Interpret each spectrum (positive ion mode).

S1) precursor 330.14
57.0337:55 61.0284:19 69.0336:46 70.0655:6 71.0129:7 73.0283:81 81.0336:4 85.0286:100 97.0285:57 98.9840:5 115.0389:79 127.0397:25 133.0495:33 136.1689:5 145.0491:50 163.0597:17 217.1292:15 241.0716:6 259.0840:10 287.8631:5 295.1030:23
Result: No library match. No formula scored well. By mass alone: 133.0495 C5H9O4+, 115.0389 C5H7O3+, 97.0285 C5H5O2+, 85.0286 C4H5O2+, 73.0283 C3H5O2+, 69.0336 C4H5O+, 61.0284 C2H5O2+, 57.0337 C3H5O+. Elutes at 11.9 min.

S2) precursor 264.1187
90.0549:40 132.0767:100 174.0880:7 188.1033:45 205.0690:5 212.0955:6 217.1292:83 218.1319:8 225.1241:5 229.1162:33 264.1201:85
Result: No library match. No formula scored well. By mass alone: 90.0549 C3H8NO2+. Elutes at 11.9 min.

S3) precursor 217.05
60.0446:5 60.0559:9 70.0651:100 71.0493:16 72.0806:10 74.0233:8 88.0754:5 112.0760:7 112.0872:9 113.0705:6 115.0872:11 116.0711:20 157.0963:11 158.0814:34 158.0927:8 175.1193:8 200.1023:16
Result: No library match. No formula scored well. By mass alone: 113.0705 C5H9N2O+, 112.0872 C5H10N3+, 112.0760 C6H10NO+, 74.0233 C2H4NO2+, 72.0806 C4H10N+, 70.0651 C4H8N+. Often a marker: 70.0651 (proline immonium); isomers are possible. Elutes at 12.0 min.

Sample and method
Source: Homo sapiens
Mass spectrometer: Q Exactive
This injection: extract: chloroform/methanol/water (1:3:1); smoking: Smoker; method: pHILIC, Q Exactive, positive mode MS/MS; clinical group: resistant hypertension patients; material: urine
Data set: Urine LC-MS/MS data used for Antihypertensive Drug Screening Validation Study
